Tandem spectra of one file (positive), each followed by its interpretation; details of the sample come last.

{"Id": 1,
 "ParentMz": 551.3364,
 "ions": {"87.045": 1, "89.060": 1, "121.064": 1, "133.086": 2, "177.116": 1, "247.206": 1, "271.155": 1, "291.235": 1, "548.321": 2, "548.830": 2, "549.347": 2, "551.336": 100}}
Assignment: Small ions: 89.060 C4H9O2+, 87.045 C4H7O2+. Commonly read as 89.060 (polyethylene glycol unit), though other structures fit. Formula: undetermined. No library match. It comes off at 7.0 min.

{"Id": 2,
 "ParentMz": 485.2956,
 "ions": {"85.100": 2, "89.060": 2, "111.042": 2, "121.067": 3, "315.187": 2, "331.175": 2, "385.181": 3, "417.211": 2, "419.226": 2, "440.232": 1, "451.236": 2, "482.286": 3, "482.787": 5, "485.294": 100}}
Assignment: Small ions: 89.060 C4H9O2+, 85.100 C6H13+. Commonly read as 89.060 (polyethylene glycol unit), though other structures fit. Formula: undetermined. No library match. It comes off at 7.1 min.

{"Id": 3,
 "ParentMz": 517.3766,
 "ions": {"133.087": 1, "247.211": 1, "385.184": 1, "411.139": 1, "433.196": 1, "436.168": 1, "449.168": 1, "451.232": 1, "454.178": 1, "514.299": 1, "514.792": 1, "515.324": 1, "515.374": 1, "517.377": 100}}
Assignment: Best ion formula, uncertain: C26H54NaO8+. This scan alone may not settle the call. It comes off at 7.1 min.

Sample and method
Species: Homo sapiens
MS platform: maXis
Sample: method: C18 RP-UHPLC, positive, Bruker maXis Impact; clinical group: pregnant; material: vaginal swab; treatment: after probiotic supplement
Title: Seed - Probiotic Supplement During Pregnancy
Keywords: vaginal swabs, rectal swabs, urine, probiotic, pregnant
Accession: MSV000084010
